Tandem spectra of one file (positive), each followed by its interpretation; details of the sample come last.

MsmsSpectrum(title="F1", precursor_mz=316.2843, mz=np.array([106.0867, 88.0763, 255.2318, 70.0659, 161.0962, 107.0901, 203.1067, 57.0707, 256.2350, 298.2738, 71.0863, 89.0796, 221.1174]), int=np.array([1.00, 0.58, 0.21, 0.10, 0.08, 0.05, 0.05, 0.05, 0.04, 0.03, 0.03, 0.02, 0.02]), ion=["C4H12NO2+", "C4H10NO+", "C16H31O2+", "C4H8N+", "", "", "", "C4H9+", "", "", "", "", ""])
Interpretation: Likely formula C18H37NO3 ([M+H]+, ion C18H38NO3+). Likely class: Fatty Acyls. tR 16.4 min.
Structure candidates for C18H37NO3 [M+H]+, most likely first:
N,N-bis(2-hydroxyethyl)tetradecanamide, CCCCCCCCCCCCCC(=O)N(CCO)CCO, p=0.30
other, p=0.70

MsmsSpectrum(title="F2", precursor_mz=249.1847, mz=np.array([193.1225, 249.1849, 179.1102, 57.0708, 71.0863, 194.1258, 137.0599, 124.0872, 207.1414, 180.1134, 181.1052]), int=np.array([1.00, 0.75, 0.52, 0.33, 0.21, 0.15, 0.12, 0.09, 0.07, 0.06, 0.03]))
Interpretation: Neutral losses: C4H8 to 193.1225. Small ions: 71.0863 C5H11+, 57.0708 C4H9+. tR 16.3 min.

MsmsSpectrum(title="F3", precursor_mz=713.4457, mz=np.array([713.4446, 113.0602, 105.0341, 89.0603, 199.1694, 173.0597, 59.0500, 87.0446, 133.0866, 69.0343, 103.0760, 73.0292, 114.0634, 175.0766, 197.0967, 169.1019, 106.0376, 184.0742, 179.1065, 74.0972, 195.0792, 273.1281, 92.0372, 101.0605, 174.0623, 81.0705, 151.0750, 604.1361, 95.0863, 71.0864, 199.0939, 130.0867]), int=np.array([1.00, 0.67, 0.38, 0.29, 0.22, 0.21, 0.14, 0.10, 0.10, 0.06, 0.06, 0.06, 0.06, 0.03, 0.02, 0.02, 0.02, 0.02, 0.02, 0.02, 0.02, 0.02, 0.02, 0.02, 0.02, 0.02, 0.02, 0.01, 0.01, 0.01, 0.01, 0.01]), ion=["C36H66NaO12+ (precursor)", "C6H9O2+", "C7H5O+", "C4H9O2+ (piece *CCOCCO)", "C12H23O2+", "C11H9O2+", "C3H7O+", "C4H7O2+", "", "C4H5O+", "C5H11O2+", "C3H5O2+", "", "C11H11O2+", "", "", "", "", "", "", "", "", "", "", "", "", "", "", "", "", "", ""])
Interpretation: Likely Octoxynol-11, CC(C)(C)CC(C)(C)c1ccc(OCCOCCOCCOCCOCCOCCOCCOCCOCCOCCOCCO)cc1 (C36H66O12, [M+Na]+). Likely class: Benzene and substituted derivatives. This ion alone may not settle the call. tR 16.0 min.

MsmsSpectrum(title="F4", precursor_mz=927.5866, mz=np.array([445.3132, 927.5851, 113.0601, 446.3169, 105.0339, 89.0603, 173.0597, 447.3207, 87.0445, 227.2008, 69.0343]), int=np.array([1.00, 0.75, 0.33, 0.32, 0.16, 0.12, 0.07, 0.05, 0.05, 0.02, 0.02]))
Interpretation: Small ions: 113.0601 C6H9O2+, 89.0603 C4H9O2+. tR 16.3 min.

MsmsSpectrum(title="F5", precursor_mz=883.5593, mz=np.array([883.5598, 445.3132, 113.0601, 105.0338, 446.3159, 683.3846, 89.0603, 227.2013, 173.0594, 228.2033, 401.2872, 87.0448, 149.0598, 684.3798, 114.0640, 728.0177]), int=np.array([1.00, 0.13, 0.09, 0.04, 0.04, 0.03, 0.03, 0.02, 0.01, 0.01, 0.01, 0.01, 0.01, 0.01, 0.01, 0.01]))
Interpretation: Small ions: 113.0601 C6H9O2+, 89.0603 C4H9O2+, 87.0448 C4H7O2+. Possible markers: 89.0603 (polyethylene glycol unit). tR 16.4 min.

MsmsSpectrum(title="F6", precursor_mz=576.4109, mz=np.array([89.0604, 489.3400, 57.0708, 133.0863, 121.0651, 233.1901, 490.3455, 277.2160, 87.0448, 165.0912, 147.0804, 113.0597, 59.0500, 105.0340, 491.3429, 73.0291, 93.0705, 81.0704, 163.1118, 109.1018, 227.2010, 69.0707, 234.1943, 278.2200, 90.0635, 166.0942, 97.1018, 58.0743, 134.0891, 238.0862, 149.0966, 107.0707, 111.0919]), int=np.array([1.00, 0.58, 0.48, 0.40, 0.29, 0.26, 0.20, 0.18, 0.15, 0.15, 0.13, 0.12, 0.10, 0.06, 0.04, 0.03, 0.03, 0.03, 0.03, 0.03, 0.03, 0.03, 0.03, 0.02, 0.02, 0.02, 0.02, 0.02, 0.02, 0.02, 0.02, 0.02, 0.02]), ion=["C4H9O2+", "", "C4H9+", "", "C8H9O+", "C16H25O+", "", "C18H29O2+", "C4H7O2+", "C10H13O2+", "C10H11O+", "C6H9O2+", "C3H7O+", "C7H5O+", "", "", "", "", "", "", "", "", "", "", "", "", "", "", "", "", "", "", ""])
Interpretation: Tentatively Anapoe-X-114, CC(C)(C)CC(C)(C)c1ccc(OCCOCCOCCOCCOCCOCCOCCOCCO)cc1 or a related isomer (C30H54O9, [M+NH4]+). Likely class: Benzene and substituted derivatives. tR 16.2 min.
Structure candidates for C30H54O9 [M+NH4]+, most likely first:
Anapoe-X-114, CC(C)(C)CC(C)(C)c1ccc(OCCOCCOCCOCCOCCOCCOCCOCCO)cc1, p=0.40
other, p=0.60

MsmsSpectrum(title="F7", precursor_mz=600.4700, mz=np.array([89.0603, 133.0861, 213.1850, 85.1018, 113.0601, 87.0447, 177.1123, 117.0913, 214.1880, 90.0636, 105.0339, 134.0895, 131.0702]), int=np.array([1.00, 0.45, 0.40, 0.23, 0.08, 0.08, 0.08, 0.06, 0.06, 0.05, 0.05, 0.03, 0.02]), ion=["C4H9O2+", "", "C13H25O2+", "C6H13+", "C6H9O2+", "C4H7O2+", "C8H17O4+", "C6H13O2+", "", "", "C7H5O+", "", ""])
Interpretation: [M+NH4]+ of C30H62O10; probably Polidocanol, CCCCCCCCCCCCOCCOCCOCCOCCOCCOCCOCCOCCOCCO or a near isomer. Likely class: Organooxygen compounds. A better scan would help confirm this. tR 16.0 min.
Structure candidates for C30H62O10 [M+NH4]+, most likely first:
Polidocanol, CCCCCCCCCCCCOCCOCCOCCOCCOCCOCCOCCOCCOCCO, p=0.88
other, p=0.12

MsmsSpectrum(title="F8", precursor_mz=532.4362, mz=np.array([104.0712, 122.0816, 89.0604, 57.0708, 133.0862, 121.0652, 233.1903, 411.3624, 277.2162, 165.0914, 56.0504, 86.0607, 147.0807, 445.3134, 134.0813, 104.1073, 105.0746, 116.1076, 87.0448, 412.3643, 532.4356, 278.2202, 393.3516, 111.0808, 196.0736, 446.3165, 98.0967, 234.1938, 123.0850, 209.1178, 71.0863, 146.9818, 107.0707, 149.0968, 90.0637, 73.0293]), int=np.array([1.00, 0.77, 0.64, 0.28, 0.24, 0.24, 0.19, 0.17, 0.14, 0.11, 0.10, 0.10, 0.09, 0.09, 0.08, 0.07, 0.06, 0.05, 0.05, 0.05, 0.04, 0.04, 0.04, 0.04, 0.03, 0.03, 0.03, 0.03, 0.03, 0.03, 0.03, 0.03, 0.03, 0.03, 0.02, 0.02]), ion=["C4H10NO2+", "C4H12NO3+", "", "C4H9+", "", "C8H9O+", "C16H25O+", "C29H47O+", "C18H29O2+", "C10H13O2+", "C3H6N+", "C4H8NO+", "C10H11O+", "", "C5H12NO3+", "C5H14NO+", "", "C6H14NO+", "C4H7O2+", "", "C33H58NO4+ (precursor)", "", "", "", "", "", "", "", "", "", "", "", "", "", "", ""])
Interpretation: Ion formula probably C33H58NO4+. tR 16.3 min.

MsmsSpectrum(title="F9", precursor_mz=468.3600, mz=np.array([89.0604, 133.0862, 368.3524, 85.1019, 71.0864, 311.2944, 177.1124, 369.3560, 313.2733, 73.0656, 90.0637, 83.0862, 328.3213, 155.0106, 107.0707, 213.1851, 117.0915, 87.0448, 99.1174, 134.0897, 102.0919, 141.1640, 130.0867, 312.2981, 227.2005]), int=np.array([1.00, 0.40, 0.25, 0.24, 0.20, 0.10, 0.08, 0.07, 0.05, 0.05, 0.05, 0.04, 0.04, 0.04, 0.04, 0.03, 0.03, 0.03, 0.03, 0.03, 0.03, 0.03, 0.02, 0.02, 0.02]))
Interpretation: Ion formula probably C24H51O8+. The selected precursor is its M+1 isotope peak. tR 16.3 min.

MsmsSpectrum(title="F10", precursor_mz=415.2456, mz=np.array([125.0000, 89.0603, 71.0863, 85.1018, 57.0707, 169.0260, 133.0861, 119.0858, 98.9847, 275.1118, 73.0655, 83.0861, 177.1122, 105.0339, 69.0706, 107.0706, 90.0637, 231.0628, 143.0104, 97.1017, 87.0445, 130.0862, 187.0367, 86.1051, 396.4200, 378.4093, 99.1173, 213.0524, 60.0452]), int=np.array([1.00, 0.95, 0.42, 0.41, 0.35, 0.25, 0.20, 0.10, 0.10, 0.08, 0.07, 0.06, 0.05, 0.05, 0.04, 0.04, 0.04, 0.03, 0.03, 0.03, 0.03, 0.03, 0.03, 0.03, 0.03, 0.03, 0.03, 0.02, 0.02]), ion=["C2H6O4P+", "C4H9O2+", "C5H11+", "C6H13+", "C4H9+", "C4H10O5P+", "", "C9H11+", "H4O4P+", "", "C4H9O+", "C6H11+", "C8H17O4+", "C7H5O+", "C5H9+", "", "", "", "", "", "", "", "", "", "", "", "", "", ""])
Interpretation: [M+H]+ of C18H39O8P; probably CCCCCCCCCCOCCOCCOCCOCCOP(=O)(O)O or a near isomer. Likely class: Organic phosphoric acids and derivatives. tR 16.1 min.
Structure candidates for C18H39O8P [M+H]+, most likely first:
CCCCCCCCCCOCCOCCOCCOCCOP(=O)(O)O, p=0.72
other, p=0.28

MsmsSpectrum(title="F11", precursor_mz=484.3847, mz=np.array([89.0604, 313.2736, 85.1018, 71.0864, 133.0861, 57.0708, 155.0105, 314.2770, 83.0862, 95.0861, 73.0656, 81.0706, 109.1017, 98.9847, 97.1018, 90.0636, 69.0707, 107.0707, 177.1123, 87.0447, 99.1174, 173.0211, 123.1171, 117.0913, 130.0864, 86.1051, 67.0551, 134.0895, 57.0345]), int=np.array([1.00, 0.53, 0.34, 0.34, 0.29, 0.27, 0.12, 0.11, 0.10, 0.09, 0.07, 0.06, 0.06, 0.06, 0.05, 0.05, 0.05, 0.04, 0.04, 0.04, 0.04, 0.03, 0.03, 0.03, 0.03, 0.02, 0.02, 0.02, 0.02]), ion=["C4H9O2+", "", "C6H13+", "C5H11+", "", "C4H9+", "", "", "C6H11+", "C7H11+", "C4H9O+", "C6H9+", "C8H13+", "", "C7H13+", "", "C5H9+", "C4H11O3+", "C8H17O4+", "", "", "", "", "", "", "", "", "", ""])
Interpretation: Tentatively CCCCCCCCCCOCCOCCOCCOCCOCCOCCOCCO or a related isomer (C24H50O8, [M+NH4]+). tR 16.2 min.
Structure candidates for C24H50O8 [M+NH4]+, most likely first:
CCCCCCCCCCOCCOCCOCCOCCOCCOCCOCCO, p=0.63
CC(C)CCCCCCCOCCOCCOCCOCCOCCOCCOCCO, p=0.03
other, p=0.34

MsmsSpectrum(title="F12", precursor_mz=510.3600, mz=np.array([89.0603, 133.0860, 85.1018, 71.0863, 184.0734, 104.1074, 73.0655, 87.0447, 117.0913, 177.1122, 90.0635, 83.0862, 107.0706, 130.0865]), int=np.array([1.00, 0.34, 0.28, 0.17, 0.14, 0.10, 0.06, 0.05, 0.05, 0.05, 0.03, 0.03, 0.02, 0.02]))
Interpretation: Small ions: 104.1074 C5H14NO+, 89.0603 C4H9O2+, 87.0447 C4H7O2+, 85.1018 C6H13+, 73.0655 C4H9O+, 71.0863 C5H11+. Possible markers: 89.0603 (polyethylene glycol unit). tR 16.1 min.

MsmsSpectrum(title="F13", precursor_mz=459.2720, mz=np.array([125.0001, 89.0603, 71.0863, 85.1018, 57.0708, 169.0262, 133.0862, 98.9847, 83.0862, 73.0655, 69.0708, 86.1053, 105.0342, 97.1020, 90.0638, 75.0450, 113.0605, 100.0766, 213.0523, 117.0915, 104.0711, 99.1175, 95.0859]), int=np.array([1.00, 0.65, 0.35, 0.32, 0.31, 0.31, 0.19, 0.15, 0.06, 0.06, 0.04, 0.04, 0.04, 0.03, 0.03, 0.03, 0.03, 0.03, 0.03, 0.03, 0.03, 0.03, 0.03]), ion=["C2H6O4P+", "C4H9O2+", "C5H11+", "C6H13+", "C4H9+", "C4H10O5P+", "", "H4O4P+", "C6H11+", "C4H9O+", "C5H9+", "", "", "", "", "", "", "", "", "", "", "", ""])
Interpretation: Ion formula probably C20H44O9P+. tR 16.2 min.

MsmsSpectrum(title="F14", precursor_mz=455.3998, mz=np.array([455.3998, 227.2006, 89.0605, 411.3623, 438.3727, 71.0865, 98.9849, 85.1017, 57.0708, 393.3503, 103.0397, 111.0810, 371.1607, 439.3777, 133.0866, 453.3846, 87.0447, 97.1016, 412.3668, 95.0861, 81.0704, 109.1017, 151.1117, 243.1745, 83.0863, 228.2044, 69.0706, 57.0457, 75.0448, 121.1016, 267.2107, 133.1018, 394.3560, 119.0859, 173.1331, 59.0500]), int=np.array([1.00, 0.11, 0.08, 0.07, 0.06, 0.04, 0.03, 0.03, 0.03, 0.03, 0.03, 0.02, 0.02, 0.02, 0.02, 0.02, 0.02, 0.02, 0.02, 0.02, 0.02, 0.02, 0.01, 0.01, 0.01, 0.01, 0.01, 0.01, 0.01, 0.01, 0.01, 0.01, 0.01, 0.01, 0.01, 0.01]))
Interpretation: Neutral losses: NH3 to 438.3727. Small ions: 173.1331 C13H17+, 121.1016 C9H13+, 119.0859 C9H11+, 111.0810 C7H11O+, 109.1017 C8H13+, 103.0397 C4H7O3+, 97.1016 C7H13+, 95.0861 C7H11+, 89.0605 C4H9O2+, 87.0447 C4H7O2+, 85.1017 C6H13+, 83.0863 C6H11+, 81.0704 C6H9+, 75.0448 C3H7O2+, 71.0865 C5H11+, 69.0706 C5H9+, 59.0500 C3H7O+, 57.0708 C4H9+, 57.0457 C2H5N2+. Possible markers: 89.0605 (polyethylene glycol unit). tR 16.3 min.

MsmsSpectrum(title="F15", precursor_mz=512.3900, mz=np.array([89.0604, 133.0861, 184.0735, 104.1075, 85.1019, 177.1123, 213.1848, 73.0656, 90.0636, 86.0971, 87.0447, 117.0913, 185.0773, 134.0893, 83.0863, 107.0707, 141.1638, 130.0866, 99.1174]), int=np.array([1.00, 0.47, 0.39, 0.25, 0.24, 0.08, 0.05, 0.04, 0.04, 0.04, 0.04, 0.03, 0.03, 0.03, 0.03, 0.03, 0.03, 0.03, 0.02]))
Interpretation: Small ions: 104.1075 C5H14NO+, 89.0604 C4H9O2+, 85.1019 C6H13+. Possible markers: 104.1075 (choline), 89.0604 (polyethylene glycol unit). tR 16.2 min.

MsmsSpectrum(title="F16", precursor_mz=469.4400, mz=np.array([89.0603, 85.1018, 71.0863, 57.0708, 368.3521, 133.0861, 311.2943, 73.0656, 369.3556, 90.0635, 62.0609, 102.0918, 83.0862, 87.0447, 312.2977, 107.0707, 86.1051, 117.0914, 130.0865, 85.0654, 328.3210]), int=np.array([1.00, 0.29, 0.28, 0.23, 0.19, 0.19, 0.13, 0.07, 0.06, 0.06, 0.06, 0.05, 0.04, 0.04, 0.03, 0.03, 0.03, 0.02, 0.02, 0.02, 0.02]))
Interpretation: Small ions: 102.0918 C5H12NO+, 89.0603 C4H9O2+, 85.1018 C6H13+, 73.0656 C4H9O+, 71.0863 C5H11+, 62.0609 C2H8NO+, 57.0708 C4H9+. Possible markers: 89.0603 (polyethylene glycol unit). tR 16.2 min.

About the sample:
Source: Theonella swinhoei
Mass spectrometer: Q Exactive
Sample: strain: yellow chemotype
Dataset: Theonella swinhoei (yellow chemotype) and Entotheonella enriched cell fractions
